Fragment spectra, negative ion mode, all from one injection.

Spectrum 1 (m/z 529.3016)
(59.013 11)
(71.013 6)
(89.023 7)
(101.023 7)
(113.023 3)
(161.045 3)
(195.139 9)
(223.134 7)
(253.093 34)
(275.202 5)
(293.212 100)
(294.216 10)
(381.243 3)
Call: Tentatively the lipid MGMG 18:3;O (C27H46O10, [M-H]-). Collision energy 27.5.
Peak assignments: 195.139 C12H19O2-; 223.134 C13H19O3-; 253.093 C9H17O8-; 275.202 C18H27O2-; 293.212 C18H29O3-

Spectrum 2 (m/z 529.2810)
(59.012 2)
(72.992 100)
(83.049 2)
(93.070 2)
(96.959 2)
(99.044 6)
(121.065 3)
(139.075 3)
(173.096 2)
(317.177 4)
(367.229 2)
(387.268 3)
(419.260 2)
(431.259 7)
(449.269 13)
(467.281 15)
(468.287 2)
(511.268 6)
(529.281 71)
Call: Best ion formula, uncertain: C30H41O8-. Collision energy 27.5.

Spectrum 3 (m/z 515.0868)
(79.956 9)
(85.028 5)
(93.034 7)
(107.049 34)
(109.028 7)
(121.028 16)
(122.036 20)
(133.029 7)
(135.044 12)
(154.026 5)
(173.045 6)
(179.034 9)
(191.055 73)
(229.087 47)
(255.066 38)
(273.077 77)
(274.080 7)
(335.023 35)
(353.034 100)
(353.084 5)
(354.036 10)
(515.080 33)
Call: Likely formula C21H24O13S ([M-H]-, ion C21H23O13S-). Collision energy 27.5.
Peak assignments: 133.029 C8H5O2-; 173.045 C7H9O5-; 179.034 C9H7O4-; 191.055 C7H11O6-; 229.087 C14H13O3-; 255.066 C15H11O4-; 273.077 C15H13O5-; 335.023 C15H11O7S- (C6H12O6 lost); 353.034 C15H13O8S- (C6H10O5 lost)

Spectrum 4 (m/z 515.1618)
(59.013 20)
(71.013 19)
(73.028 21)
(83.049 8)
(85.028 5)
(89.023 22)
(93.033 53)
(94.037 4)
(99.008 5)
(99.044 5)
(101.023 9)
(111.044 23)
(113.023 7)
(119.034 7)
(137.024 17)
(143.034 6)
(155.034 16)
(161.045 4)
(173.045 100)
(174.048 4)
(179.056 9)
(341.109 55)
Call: Formula candidates: C20H27N4O12-, score 0.09. Collision energy 27.5.

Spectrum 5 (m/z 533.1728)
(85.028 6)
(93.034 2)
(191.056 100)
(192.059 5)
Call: Best ion formula, uncertain: C19H33O17-. Collision energy 27.5.
Peak assignments: 191.056 C7H11O6-

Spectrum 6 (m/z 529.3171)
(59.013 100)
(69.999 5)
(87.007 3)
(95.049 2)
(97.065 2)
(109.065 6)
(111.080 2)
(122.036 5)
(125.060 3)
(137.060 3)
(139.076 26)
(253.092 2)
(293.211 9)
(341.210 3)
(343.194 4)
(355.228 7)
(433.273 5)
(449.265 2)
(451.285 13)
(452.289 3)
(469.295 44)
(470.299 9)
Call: Ion formula C31H45O7-; adduct and structure open. Collision energy 27.5.

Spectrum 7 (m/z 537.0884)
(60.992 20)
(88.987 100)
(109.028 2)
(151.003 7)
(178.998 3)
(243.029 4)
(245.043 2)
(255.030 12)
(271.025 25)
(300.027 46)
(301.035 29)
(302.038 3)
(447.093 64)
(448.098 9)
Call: Best ion formula, uncertain: C23H21O15-. Collision energy 27.5.
Peak assignments: 300.027 C15H8O7-•; 301.035 C15H9O7-; 447.093 C21H19O11- (C2H2O4 lost)

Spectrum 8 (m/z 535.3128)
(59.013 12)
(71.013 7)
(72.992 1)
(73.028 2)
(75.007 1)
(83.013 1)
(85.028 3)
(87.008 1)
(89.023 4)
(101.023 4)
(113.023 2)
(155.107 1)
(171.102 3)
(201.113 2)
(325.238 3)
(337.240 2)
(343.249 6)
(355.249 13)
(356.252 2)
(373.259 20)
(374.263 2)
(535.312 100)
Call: Losses from the precursor: C6H10O5 to 373.259, C6H12O6 to 355.249. Formula candidates: C27H43N4O7-, score 0.41. Collision energy 27.5.

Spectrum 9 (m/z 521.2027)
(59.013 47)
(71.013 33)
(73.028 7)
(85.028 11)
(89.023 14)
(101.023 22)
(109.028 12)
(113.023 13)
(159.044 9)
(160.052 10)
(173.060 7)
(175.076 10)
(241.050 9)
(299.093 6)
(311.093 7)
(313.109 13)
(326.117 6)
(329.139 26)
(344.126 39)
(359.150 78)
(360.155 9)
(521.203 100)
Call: Likely Isolariciresinol 9-O-glucoside, COc1cc(C2c3cc(O)c(OC)cc3CC(COC3OC(CO)C(O)C(O)C3O)C2CO)ccc1O or a close isomer (C26H34O11, [M-H]-). Class: Lignan glycosides. Collision energy 27.5.
Chance of each structure for C26H34O11 [M-H]-: 9% Isolariciresinol 9-O-glucoside, COc1cc(C2c3cc(O)c(OC)cc3CC(COC3OC(CO)C(O)C(O)C3O)C2CO)ccc1O; 6% Isolariciresinol 9'-O-glucoside, COc1cc(C2c3cc(O)c(OC)cc3CC(CO)C2COC2OC(CO)C(O)C(O)C2O)ccc1O; 85% none of these
Peak assignments: 159.044 C10H7O2-; 160.052 C10H8O2-•; 175.076 C11H11O2-; 241.050 C14H9O4-; 299.093 C17H15O5-; 311.093 C18H15O5-; 313.109 C18H17O5-; 329.139 C19H21O5- (C7H12O6 lost); 344.126 C19H20O6-•; 359.150 C20H23O6- (C6H10O5 lost); 521.203 precursor

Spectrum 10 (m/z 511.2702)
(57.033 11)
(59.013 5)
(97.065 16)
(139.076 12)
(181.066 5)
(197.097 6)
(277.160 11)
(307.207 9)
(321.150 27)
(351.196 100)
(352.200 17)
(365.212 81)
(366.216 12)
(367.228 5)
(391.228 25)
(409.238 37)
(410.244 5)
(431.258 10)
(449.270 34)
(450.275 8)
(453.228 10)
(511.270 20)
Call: Best ion formula, uncertain: C30H39O7-. Collision energy 27.5.
Peak assignments: 139.076 C8H11O2-; 181.066 C13H9O-; 197.097 C14H13O-; 277.160 C20H21O-; 307.207 C22H27O-; 321.150 C21H21O3- (C9H18O4 lost); 351.196 C23H27O3- (C7H12O4 lost); 365.212 C24H29O3- (C6H10O4 lost); 367.228 C24H31O3- (C6H8O4 lost); 391.228 C26H31O3- (C4H8O4 lost); 409.238 C26H33O4- (C4H6O3 lost); 431.258 C29H35O3- (CH4O4 lost); 449.270 C29H37O4- (CH2O3 lost); 453.228 C27H33O6- (C3H6O lost); 511.270 precursor

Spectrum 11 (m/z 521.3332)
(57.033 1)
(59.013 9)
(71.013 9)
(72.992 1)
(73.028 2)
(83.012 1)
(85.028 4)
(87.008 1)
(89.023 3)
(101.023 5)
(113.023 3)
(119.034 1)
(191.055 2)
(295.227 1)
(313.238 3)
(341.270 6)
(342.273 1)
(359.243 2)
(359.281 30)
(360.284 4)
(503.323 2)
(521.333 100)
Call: Losses from the precursor: C6H10O5 to 359.281, C6H12O6 to 341.270. Formula candidates: C27H45N4O6-, score 0.25. Collision energy 27.5.

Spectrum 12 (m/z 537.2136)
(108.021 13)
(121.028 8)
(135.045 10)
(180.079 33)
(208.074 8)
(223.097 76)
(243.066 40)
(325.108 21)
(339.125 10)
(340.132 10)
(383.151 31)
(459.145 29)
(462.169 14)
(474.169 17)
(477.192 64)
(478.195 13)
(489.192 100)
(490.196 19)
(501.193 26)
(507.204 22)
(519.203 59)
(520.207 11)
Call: Losses from the precursor: H2O to 519.203, CH2O to 507.204, 2 H2O to 501.193, C2H4O2 to 477.192. Formula candidates: C24H26FN10O4-, score 0.60; C31H29N4O5-, score 0.40. Top candidate: [M-H]- of C24H27FN10O4. Under C24H26FN10O4-: assigned ions: 519.203 C24H24FN10O3-, 507.204 C23H24FN10O3-, 501.193 C24H22FN10O2-, 489.192 C23H22FN10O2-, 477.192 C22H22FN10O2-, 462.169 C23H21FN7O3-, 459.145 C21H16FN10O2-, 243.066 C14H11O4-, 223.097 C12H15O4-, 208.074 C6H11FN3O4-. Collision energy 27.5.

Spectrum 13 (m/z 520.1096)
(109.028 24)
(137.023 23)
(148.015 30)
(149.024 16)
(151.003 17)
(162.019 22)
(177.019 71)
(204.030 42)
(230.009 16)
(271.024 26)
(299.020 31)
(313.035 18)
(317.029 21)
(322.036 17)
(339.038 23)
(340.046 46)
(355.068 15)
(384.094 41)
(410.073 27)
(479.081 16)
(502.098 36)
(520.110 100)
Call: Likely formula C23H23NO13 ([M-H]-, ion C23H22NO13-). Collision energy 27.5.
Peak assignments: 149.024 C8H5O3-; 177.019 C9H5O4-; 204.030 C10H6NO4-; 313.035 C16H9O7-; 339.038 C17H9NO7-•; 340.046 C17H10NO7- (C6H12O6 lost); 355.068 C15H15O10- (C8H7NO3 lost); 384.094 C16H18NO10- (C7H4O3 lost); 410.073 C17H16NO11- (C6H6O2 lost); 502.098 C23H20NO12- (H2O lost); 520.110 precursor

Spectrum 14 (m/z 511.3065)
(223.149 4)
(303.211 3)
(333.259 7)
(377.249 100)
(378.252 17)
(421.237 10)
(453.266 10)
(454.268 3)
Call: Best ion formula, uncertain: C31H43O6-. Collision energy 27.5.
Peak assignments: 333.259 C25H33- (C6H10O6 lost); 377.249 C26H33O2- (C5H10O4 lost); 421.237 C27H33O4- (C4H10O2 lost); 453.266 C28H37O5- (C3H6O lost)

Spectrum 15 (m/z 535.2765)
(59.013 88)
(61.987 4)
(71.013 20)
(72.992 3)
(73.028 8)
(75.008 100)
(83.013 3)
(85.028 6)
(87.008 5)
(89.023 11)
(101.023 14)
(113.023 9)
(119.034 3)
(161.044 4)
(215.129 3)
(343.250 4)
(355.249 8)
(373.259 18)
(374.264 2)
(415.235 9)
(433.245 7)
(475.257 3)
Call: Formula candidates: C26H39N4O8-, score 0.11. Collision energy 27.5.

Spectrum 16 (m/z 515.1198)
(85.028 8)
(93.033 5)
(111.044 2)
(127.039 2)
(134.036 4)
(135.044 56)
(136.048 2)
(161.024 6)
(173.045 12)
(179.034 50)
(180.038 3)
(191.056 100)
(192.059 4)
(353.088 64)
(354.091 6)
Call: [M-H]- of C25H24O12, probably 3,4-di-O-caffeoylquinic acid, O=C(C=Cc1ccc(O)c(O)c1)OC1CC(O)(C(=O)O)CC(O)C1OC(=O)C=Cc1ccc(O)c(O)c1. Class: Organooxygen compounds. Collision energy 27.5.
Chance of each structure for C25H24O12 [M-H]-: 77% 3,4-di-O-caffeoylquinic acid, O=C(C=Cc1ccc(O)c(O)c1)OC1CC(O)(C(=O)O)CC(O)C1OC(=O)C=Cc1ccc(O)c(O)c1; 5% Isochlorogenic acid A, O=C(C=Cc1ccc(O)c(O)c1)OC1CC(O)(C(=O)O)CC(OC(=O)C=Cc2ccc(O)c(O)c2)C1O; 18% none of these
Peak assignments: 135.044 C8H7O2- (*C=Cc1ccc(O)c(O)c1); 161.024 C9H5O3- (*C(=O)C=Cc1ccc(O)c(O)c1); 173.045 C7H9O5-; 179.034 C9H7O4- caffeate; 191.056 C7H11O6- quinate; 353.088 C16H17O9- (C9H6O3 lost)

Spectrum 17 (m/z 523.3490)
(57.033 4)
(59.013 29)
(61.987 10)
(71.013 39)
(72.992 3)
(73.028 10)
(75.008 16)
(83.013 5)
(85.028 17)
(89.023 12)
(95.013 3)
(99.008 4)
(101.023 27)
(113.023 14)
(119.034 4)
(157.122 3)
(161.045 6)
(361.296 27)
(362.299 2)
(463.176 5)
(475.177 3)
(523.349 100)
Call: Losses from the precursor: C6H10O5 to 361.296. Formula candidates: C27H47N4O6-, score 0.12. Collision energy 27.5.

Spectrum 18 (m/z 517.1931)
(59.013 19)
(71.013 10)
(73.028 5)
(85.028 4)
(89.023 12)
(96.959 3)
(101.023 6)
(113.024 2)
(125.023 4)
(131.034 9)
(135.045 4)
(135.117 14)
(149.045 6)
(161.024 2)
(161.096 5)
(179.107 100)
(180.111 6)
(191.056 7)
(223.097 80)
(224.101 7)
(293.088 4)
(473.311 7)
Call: Formula candidates: C24H29N4O9-, score 0.12. Collision energy 27.5.

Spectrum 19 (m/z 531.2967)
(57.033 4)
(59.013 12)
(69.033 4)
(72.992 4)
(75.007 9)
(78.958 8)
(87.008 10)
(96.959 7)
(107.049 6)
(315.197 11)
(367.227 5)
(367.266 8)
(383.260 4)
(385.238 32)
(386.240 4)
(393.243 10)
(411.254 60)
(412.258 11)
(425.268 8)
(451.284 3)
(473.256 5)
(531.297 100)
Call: Best ion formula, uncertain: C30H43O8-. Collision energy 27.5.
Peak assignments: 315.197 C20H27O3-; 367.227 C24H31O3- (C6H12O5 lost); 383.260 C25H35O3- (C5H8O5 lost); 385.238 C24H33O4- (C6H10O4 lost); 393.243 C26H33O3- (C4H10O5 lost); 411.254 C26H35O4- (C4H8O4 lost); 425.268 C27H37O4- (C3H6O4 lost); 473.256 C27H37O7- (C3H6O lost); 531.297 precursor

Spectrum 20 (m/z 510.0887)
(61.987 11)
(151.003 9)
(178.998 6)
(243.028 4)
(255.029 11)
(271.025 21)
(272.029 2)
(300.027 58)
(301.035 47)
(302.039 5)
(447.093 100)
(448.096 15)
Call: Best ion formula, uncertain: C21H20NO14-. Collision energy 27.5.
Peak assignments: 300.027 C15H8O7-•; 301.035 C15H9O7-

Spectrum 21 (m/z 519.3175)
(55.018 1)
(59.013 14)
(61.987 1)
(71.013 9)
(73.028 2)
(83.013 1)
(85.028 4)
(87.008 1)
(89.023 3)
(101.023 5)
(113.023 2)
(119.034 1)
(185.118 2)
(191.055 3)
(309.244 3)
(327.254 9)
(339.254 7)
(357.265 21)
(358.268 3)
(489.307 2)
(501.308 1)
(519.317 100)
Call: Losses from the precursor: CH2O to 489.307, C6H10O5 to 357.265, C6H12O6 to 339.254. Formula candidates: C27H43N4O6-, score 0.21. Collision energy 27.5.

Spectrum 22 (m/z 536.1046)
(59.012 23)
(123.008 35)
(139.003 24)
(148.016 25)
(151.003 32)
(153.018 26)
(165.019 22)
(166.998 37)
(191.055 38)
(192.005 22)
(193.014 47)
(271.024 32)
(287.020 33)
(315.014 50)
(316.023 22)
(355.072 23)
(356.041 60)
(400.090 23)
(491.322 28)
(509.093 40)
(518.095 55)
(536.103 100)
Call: Losses from the precursor: H2O to 518.095, HCN to 509.093, C6H12O6 to 356.041. Collision energy 27.5.

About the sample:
Species named by the depositors: Kadsura longipedunculata
Acquired on: Q Exactive
Data set: Reference metabolome of Kadsura longipedunculata, several tissues, redundant spectra removed
